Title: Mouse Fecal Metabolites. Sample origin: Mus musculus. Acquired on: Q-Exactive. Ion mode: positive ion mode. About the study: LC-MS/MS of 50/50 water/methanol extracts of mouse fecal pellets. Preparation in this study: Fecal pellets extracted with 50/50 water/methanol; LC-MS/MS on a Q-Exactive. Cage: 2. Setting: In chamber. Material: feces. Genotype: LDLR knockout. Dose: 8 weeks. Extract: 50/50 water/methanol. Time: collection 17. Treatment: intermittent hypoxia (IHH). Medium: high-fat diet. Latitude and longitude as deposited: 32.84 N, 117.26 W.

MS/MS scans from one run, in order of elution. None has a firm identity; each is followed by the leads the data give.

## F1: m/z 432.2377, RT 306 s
W (below 5%) at m/z 133.101 [C10H13+], 201.167, 129.055 [C6H9O3+], 136.084, 149.135, 145.101, 189.167, 93.071, 215.180, 173.133.
M (5-25%) at m/z 107.086 [C8H11+], 397.311, 399.326, 120.089, 95.086 [C7H11+], 81.070 [C6H9+], 130.065 [C9H8N+], 69.034 [C4H5O+], 415.320, 109.101 [C8H13+], 147.117 [C11H15+], 303.170, 161.133 [C12H17+], 342.169 [C20H24NO4+ (C4H10O2 lost)], 159.117 [C12H15+], 135.119, 121.103, 175.148 [C13H19+].
S (above 25% of base peak) at m/z 119.086 [C9H11+], 135.081 [C9H11O+].
Interpretation: Ion formula probably C24H34NO6+. This scan alone may not settle the call. Estimated probability 0.84.

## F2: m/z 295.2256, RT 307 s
M (5-25%) at m/z 251.179, 279.231, 277.185, 189.112, 149.132 [C11H17+], 91.055 [C7H7+], 163.112 [C11H15O+].
S (above 25% of base peak) at m/z 277.220, 81.070 [C6H9+], 95.086 [C7H11+], 71.086 [C5H11+], 67.055 [C5H7+], 83.086 [C6H11+], 137.060 [C8H9O2+], 69.070 [C5H9+], 97.101 [C7H13+], 109.101 [C8H13+], 93.070 [C7H9+], 99.080 [C6H11O+], 107.086 [C8H11+], 151.114, 57.070 [C4H9+], 121.103, 125.096 [C8H13O+], 135.117 [C10H15+], 55.055 [C4H7+], 133.102 [C10H13+], 79.054 [C6H7+], 147.117 [C11H15+], 145.101 [C11H13+], 119.086 [C9H11+], 278.224, 161.135, 123.117 [C9H15+], 105.070 [C8H9+], 85.101 [C6H13+].
Interpretation: Composition C18H31O3+; not identified further. Estimated probability 1.00.

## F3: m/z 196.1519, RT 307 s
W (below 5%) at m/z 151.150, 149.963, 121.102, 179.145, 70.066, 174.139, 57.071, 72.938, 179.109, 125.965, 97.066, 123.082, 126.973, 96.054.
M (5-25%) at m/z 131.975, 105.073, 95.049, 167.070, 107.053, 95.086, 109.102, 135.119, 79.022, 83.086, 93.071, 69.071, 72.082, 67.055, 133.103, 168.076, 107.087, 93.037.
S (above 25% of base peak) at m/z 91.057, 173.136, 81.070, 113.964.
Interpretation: Formula: undetermined. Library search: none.

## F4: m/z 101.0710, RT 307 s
W (below 5%) at m/z 56.050.
M (5-25%) at m/z 56.965, 79.018, 88.024, 101.071 [C4H9N2O+ (precursor)].
S (above 25% of base peak) at m/z 59.061 [C2H7N2+ (C2H2O lost)], 60.045 [C2H6NO+ (C2H3N lost)].
Interpretation: Likely formula C4H8N2O ([M+H]+, ion C4H9N2O+). Estimated probability 0.79.
Candidates for C4H8N2O [M+H]+, with the chance of each: N-(1-aminoethenyl)acetamide, C=C(N)NC(C)=O, p=0.19 | N-(methyliminomethyl)acetamide, CN=CNC(C)=O, p=0.07 | none of these, p=0.74

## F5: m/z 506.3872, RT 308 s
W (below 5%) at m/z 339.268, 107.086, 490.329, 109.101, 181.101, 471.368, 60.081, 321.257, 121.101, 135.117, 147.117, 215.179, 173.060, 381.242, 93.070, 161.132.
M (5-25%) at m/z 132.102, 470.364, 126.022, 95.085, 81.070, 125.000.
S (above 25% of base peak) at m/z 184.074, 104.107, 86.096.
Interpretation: Low-mass fragments fit 104.107 C5H14NO+, 95.085 C7H11+, 86.096 C5H12N+, 81.070 C6H9+. Formula: undetermined. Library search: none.

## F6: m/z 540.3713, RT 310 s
M (5-25%) at m/z 104.107 [C5H14NO+], 321.257 [C24H33+], 505.352, 107.086 [C8H11+], 95.086 [C7H11+], 215.180 [C16H23+], 109.101 [C8H13+], 81.070 [C6H9+], 167.090, 147.117 [C11H15+], 135.119, 182.081 [C9H12NO3+], 121.101 [C9H13+], 133.101 [C10H13+], 161.133 [C12H17+], 340.272, 159.119, 211.148 [C16H19+], 119.087, 184.073, 103.039 [C4H7O3+], 93.070 [C7H9+], 201.164 [C15H21+], 105.071 [C8H9+], 522.361 [C33H48NO4+ (H2O lost)], 185.136, 213.164 [C16H21+], 71.086 [C5H11+], 126.022, 229.162, 67.055 [C5H7+], 149.134.
S (above 25% of base peak) at m/z 166.089, 120.081 [C8H10N+], 504.349 [C33H46NO3+ (2 H2O lost)], 339.268 [C24H35O+].
Interpretation: [M+H]+ of C33H49NO5; best candidate, uncertain: Phe-DCA, CC(CCC(=O)NC(Cc1ccccc1)C(=O)O)C1CCC2C3CCC4CC(O)CCC4(C)C3CC(O)C12C. Class: Steroids and steroid derivatives. Estimated probability 0.69.
Candidates for C33H49NO5 [M+H]+, with the chance of each: Phe-DCA, CC(CCC(=O)NC(Cc1ccccc1)C(=O)O)C1CCC2C3CCC4CC(O)CCC4(C)C3CC(O)C12C, p=0.69 | Phenylalanine conjugated chenodeoxycholic acid, CC(CCC(=O)NC(Cc1ccccc1)C(=O)O)C1CCC2C3C(O)CC4CC(O)CCC4(C)C3CCC12C, p=0.04 | none of these, p=0.27

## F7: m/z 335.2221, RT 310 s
M (5-25%) at m/z 123.118, 179.146, 201.167, 126.023, 159.119, 147.119, 99.082 [C6H11O+], 289.220, 91.055 [C7H7+], 151.114.
S (above 25% of base peak) at m/z 89.060, 71.086 [C5H11+], 81.070 [C6H9+], 335.224 [C20H31O4+ (precursor)], 95.086 [C7H11+], 109.101 [C8H13+], 57.070 [C4H9+], 85.101 [C6H13+], 93.071 [C7H9+], 119.087, 317.210 [C20H29O3+ (H2O lost)], 69.071 [C5H9+], 107.086 [C8H11+], 133.103, 195.124, 121.103, 67.055 [C5H7+], 133.086, 83.086 [C6H11+], 105.071, 271.209, 131.087, 145.103, 173.135, 135.118, 299.205.
Interpretation: Composition C20H31O4+; not identified further. This scan alone may not settle the call. Estimated probability 0.97.
Candidates for C20H30O4 [M+H]+, with the chance of each: CC1(C(=O)O)CCCC2(C)C3CC4OC(C)(C)C4(O)C=C3CCC12, p=0.06 | CC(C)C1=CC23CCC4C(C)(C(=O)O)CCCC4(C)C2CC1OO3, p=0.03 | 9,13-Epidioxy-8(14)-abieten-18-oic acid, CC(C)C12C=C3CCC4C(C)(C(=O)O)CCCC4(C)C3(CC1)OO2, p=0.03 | none of these, p=0.88

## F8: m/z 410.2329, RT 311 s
W (below 5%) at m/z 227.143 [C16H19O+], 159.117 [C12H15+], 123.117 [C9H15+], 161.135, 175.148 [C13H19+], 215.180 [C16H23+], 149.133, 133.103, 201.164, 221.154, 211.148, 145.103, 356.267, 83.086, 247.169, 243.214.
M (5-25%) at m/z 229.159 [C16H21O+], 85.028 [C4H5O2+], 393.225, 84.081 [C5H10N+], 358.282, 81.070 [C6H9+], 410.234 [C25H32NO4+ (precursor)], 95.086 [C7H11+], 135.119, 109.101 [C8H13+], 147.117 [C11H15+], 230.162, 121.101 [C9H13+], 107.086 [C8H11+], 126.022, 339.268.
S (above 25% of base peak) at m/z 364.227 [C24H30NO2+ (CH2O2 lost)], 392.222 [C25H30NO3+ (H2O lost)], 357.279, 365.230.
Interpretation: Ion formula probably C25H32NO4+. Estimated probability 0.50.

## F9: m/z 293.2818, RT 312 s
M (5-25%) at m/z 275.200, 57.070 [C4H9+], 123.117 [C9H15+], 119.086 [C9H11+], 177.130, 55.055 [C4H7+], 163.112, 125.096 [C8H13O+], 105.070 [C8H9+], 259.205, 159.117, 161.132 [C12H17+], 95.050 [C6H7O+], 91.054 [C7H7+], 131.087, 111.080 [C7H11O+], 149.096.
S (above 25% of base peak) at m/z 277.215, 121.101 [C9H13+], 95.085 [C7H11+], 81.070 [C6H9+], 135.117 [C10H15+], 93.070 [C7H9+], 67.055 [C5H7+], 107.086 [C8H11+], 109.101 [C8H13+], 83.086 [C6H11+], 151.112 [C10H15O+], 71.086 [C5H11+], 149.133 [C11H17+], 69.070 [C5H9+], 97.101 [C7H13+], 99.080 [C6H11O+], 133.101 [C10H13+], 79.054 [C6H7+], 147.117 [C11H15+].
Interpretation: Ion formula probably C20H37O+. Estimated probability 0.70.

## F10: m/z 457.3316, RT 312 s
M (5-25%) at m/z 107.087 [C8H11+], 165.093, 175.148 [C13H19+], 135.117 [C10H15+], 189.167, 147.117 [C11H15+], 133.103, 439.319 [C29H43O3+ (H2O lost)], 173.133 [C13H17+], 393.315 [C28H41O+ (CH2O2 + H2O lost)], 145.101 [C11H13+], 185.133 [C14H17+], 69.070 [C5H9+], 193.159 [C13H21O+], 217.162, 149.135, 55.055 [C4H7+], 177.164 [C13H21+], 159.117 [C12H15+], 123.118, 231.138 [C15H19O2+], 233.154 [C15H21O2+], 163.148 [C12H19+], 151.075 [C9H11O2+], 412.329, 199.152.
S (above 25% of base peak) at m/z 149.096 [C10H13O+], 95.085 [C7H11+], 109.103, 81.070 [C6H9+], 411.326 [C28H43O2+ (CH2O2 lost)], 179.073, 161.132 [C12H17+], 119.086 [C9H11+], 121.103, 187.148 [C14H19+].
Interpretation: Composition C29H45O4+; not identified further. This scan alone may not settle the call. Estimated probability 0.98.

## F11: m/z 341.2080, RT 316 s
W (below 5%) at m/z 159.119, 161.135, 71.086 [C5H11+], 125.098, 301.257, 149.134, 62.061, 173.134.
M (5-25%) at m/z 324.207 [C20H29NaO2+•], 95.086 [C7H11+], 322.315, 81.070 [C6H9+], 283.242, 109.101 [C8H13+], 85.028 [C4H5O2+], 121.101 [C9H13+], 83.086 [C6H11+], 93.070 [C7H9+], 67.055 [C5H7+], 69.070 [C5H9+], 107.086 [C8H11+], 119.087, 135.118, 97.102 [C7H13+], 322.267, 133.103, 123.118, 147.119, 323.320, 55.055 [C4H7+], 79.055 [C6H7+], 105.071 [C8H9+], 57.071 [C4H9+], 323.163.
S (above 25% of base peak) at m/z 323.198 [C20H28NaO2+ (H2O lost)], 341.209 [C20H30NaO3+ (precursor)].
Interpretation: Likely formula C20H30O3 ([M+Na]+, ion C20H30NaO3+). This scan alone may not settle the call. Estimated probability 0.74.

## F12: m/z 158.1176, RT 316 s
W (below 5%) at m/z 115.981, 114.093, 90.949, 135.948, 125.963, 117.071, 87.101.
M (5-25%) at m/z 131.974, 102.055 [C4H8NO2+ (C4H8 lost)], 56.050 [C3H6N+], 158.120, 69.070 [C5H9+ (C3H7NO2 lost)], 113.964, 112.076 [C6H10NO+ (C2H6O lost)], 130.123 [C7H16NO+ (CO lost)], 113.117, 149.985, 128.951, 70.065 [C4H8N+ (C4H8O2 lost)], 131.086, 55.935, 146.962, 117.961, 72.082 [C4H10N+ (C4H6O2 lost)].
S (above 25% of base peak) at m/z 112.112 [C7H14N+ (CH2O2 lost)], 86.096 [C5H12N+ (C3H4O2 lost)].
Interpretation: Likely formula C8H15NO2 ([M+H]+, ion C8H16NO2+). Estimated probability 0.88.
Candidates for C8H15NO2 [M+H]+, with the chance of each: 2-methyl-4-(2-methylpropyl)-1,3-oxazolidin-5-one, CC(C)CC1NC(C)OC1=O, p=0.09 | 2-(ethenylamino)-4-methylpentanoic acid, C=CNC(CC(C)C)C(=O)O, p=0.05 | none of these, p=0.86

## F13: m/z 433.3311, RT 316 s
M (5-25%) at m/z 119.086 [C9H11+], 147.117 [C11H15+], 145.101 [C11H13+], 271.205 [C19H27O+], 161.132 [C12H17+], 107.086 [C8H11+], 253.195, 135.117 [C10H15+], 213.164 [C16H21+], 121.101 [C9H13+], 133.101 [C10H13+], 97.101 [C7H13+], 105.070 [C8H9+], 199.149 [C15H19+], 415.321 [C27H43O3+ (H2O lost)], 399.325, 59.050 [C3H7O+], 149.133 [C11H17+], 93.070 [C7H9+], 255.210 [C19H27+], 175.148 [C13H19+], 380.303, 123.117 [C9H15+], 241.195 [C18H25+], 218.158, 173.133 [C13H17+], 83.086 [C6H11+], 131.086 [C10H11+], 201.164 [C15H21+].
S (above 25% of base peak) at m/z 397.310 [C27H41O2+ (2 H2O lost)], 95.086 [C7H11+], 398.314, 109.101 [C8H13+], 379.300 [C27H39O+ (3 H2O lost)], 159.117 [C12H15+], 81.070 [C6H9+].
Interpretation: Tentatively trihydroxycholestanoic acid, CC(CCCC(C)C1CCC2C3C(O)CC4CC(O)CCC4(C)C3CC(O)C12C)C(=O)O or a related isomer (C27H46O5, [M+H-H2O]+). Class: Steroids and steroid derivatives. Estimated probability 0.51.
Candidates, with the chance of each: 3beta,4beta-dihydroxycholest-5-en-26-oate, CC(CCCC(C)C1CCC2C3CC=C4C(O)C(O)CCC4(C)C3CCC12C)C(=O)O as [M+H]+, p=0.05 | trihydroxycholestanoic acid, CC(CCCC(C)C1CCC2C3C(O)CC4CC(O)CCC4(C)C3CC(O)C12C)C(=O)O as [M+H-H2O]+, p=0.04 | CC(CCCC(C)C1CC(O)C2C3C(O)CC4CC(O)CCC4(C)C3CCC12C)C(=O)O as [M+H-H2O]+, p=0.03 | CC(CCCC(C)C1C(O)CC2C3C(O)CC4CC(O)CCC4(C)C3CCC21C)C(=O)O as [M+H-H2O]+, p=0.03 | none of these, p=0.85

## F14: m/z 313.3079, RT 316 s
M (5-25%) at m/z 55.055 [C4H7+], 121.101 [C9H13+], 99.080 [C6H11O+], 147.081, 145.101, 107.086 [C8H11+], 85.101 [C6H13+], 133.101, 163.112, 137.133 [C10H17+], 297.185, 93.070 [C7H9+], 253.195, 277.216, 119.086, 267.179, 295.228, 227.143, 141.129, 279.232, 79.054 [C6H7+].
S (above 25% of base peak) at m/z 81.070 [C6H9+], 95.086 [C7H11+], 109.101 [C8H13+], 69.070 [C5H9+], 187.112, 83.086 [C6H11+], 97.101 [C7H13+], 269.189, 57.070 [C4H9+], 123.117 [C9H15+], 71.086 [C5H11+], 185.096, 67.055 [C5H7+], 111.117 [C8H15+], 171.080.
Interpretation: Likely formula C20H40O2 ([M+H]+, ion C20H41O2+). Estimated probability 0.82.

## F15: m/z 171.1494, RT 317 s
W (below 5%) at m/z 126.093, 109.103, 86.097 [C5H12N+ (C4H7NO lost)], 97.102 [C7H13+ (C2H6N2O lost)], 129.071, 79.055 [C6H7+ (C3H12N2O lost)], 130.062.
M (5-25%) at m/z 83.086 [C6H11+ (C3H8N2O lost)], 55.055 [C4H7+], 69.070 [C5H9+], 131.087, 149.942.
S (above 25% of base peak) at m/z 171.149 [C9H19N2O+ (precursor)], 89.071 [C3H9N2O+ (C6H10 lost)], 72.045 [C3H6NO+ (C6H13N lost)].
Interpretation: Likely formula C9H18N2O ([M+H]+, ion C9H19N2O+). Estimated probability 0.89.
Candidates for C9H18N2O [M+H]+, with the chance of each: 3-Cyclohexyl-1,1-dimethylurea, CN(C)C(=O)NC1CCCCC1, p=0.48 | none of these, p=0.52

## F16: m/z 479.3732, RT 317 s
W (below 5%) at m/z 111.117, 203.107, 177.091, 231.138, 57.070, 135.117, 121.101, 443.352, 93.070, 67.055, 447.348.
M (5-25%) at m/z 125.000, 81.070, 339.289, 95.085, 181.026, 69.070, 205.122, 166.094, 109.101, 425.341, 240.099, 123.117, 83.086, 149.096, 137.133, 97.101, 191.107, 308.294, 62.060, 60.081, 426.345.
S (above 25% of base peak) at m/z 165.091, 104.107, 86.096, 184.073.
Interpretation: Losses from the precursor: 3 H2O to 425.341. Low-mass fragments fit 137.133 C10H17+, 123.117 C9H15+, 109.101 C8H13+, 104.107 C5H14NO+, 97.101 C7H13+, 95.085 C7H11+, 86.096 C5H12N+, 83.086 C6H11+, 81.070 C6H9+, 69.070 C5H9+, 62.060 C2H8NO+, 60.081 C3H10N+. Formula: undetermined. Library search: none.
